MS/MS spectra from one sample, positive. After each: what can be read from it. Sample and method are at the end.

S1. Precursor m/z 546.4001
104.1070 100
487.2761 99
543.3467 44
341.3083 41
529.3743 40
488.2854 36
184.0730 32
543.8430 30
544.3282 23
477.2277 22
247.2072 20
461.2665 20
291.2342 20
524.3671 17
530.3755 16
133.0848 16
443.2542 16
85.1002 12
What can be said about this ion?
Fragments with one fitting formula: 104.1070 C5H14NO+. Often a marker: 104.1070 (choline); isomers are possible. It comes off at 487 s.

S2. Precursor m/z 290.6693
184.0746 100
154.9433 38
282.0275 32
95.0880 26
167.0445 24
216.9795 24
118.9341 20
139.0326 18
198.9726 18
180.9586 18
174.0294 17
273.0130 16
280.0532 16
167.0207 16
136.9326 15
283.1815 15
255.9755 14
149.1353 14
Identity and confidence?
Unassigned. It comes off at 490 s.

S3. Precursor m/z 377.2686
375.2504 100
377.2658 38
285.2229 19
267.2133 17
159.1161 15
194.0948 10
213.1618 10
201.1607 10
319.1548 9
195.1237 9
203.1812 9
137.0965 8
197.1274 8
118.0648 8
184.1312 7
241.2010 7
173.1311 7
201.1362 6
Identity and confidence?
Fragments with one fitting formula: 137.0965 C9H13O+, 118.0648 C8H8N+. It comes off at 493 s.

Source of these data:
Sample origin: Mus musculus
Instrument: maXis
Material: fetal intestine
Treatment: poly I:C, Streptococcus
Title: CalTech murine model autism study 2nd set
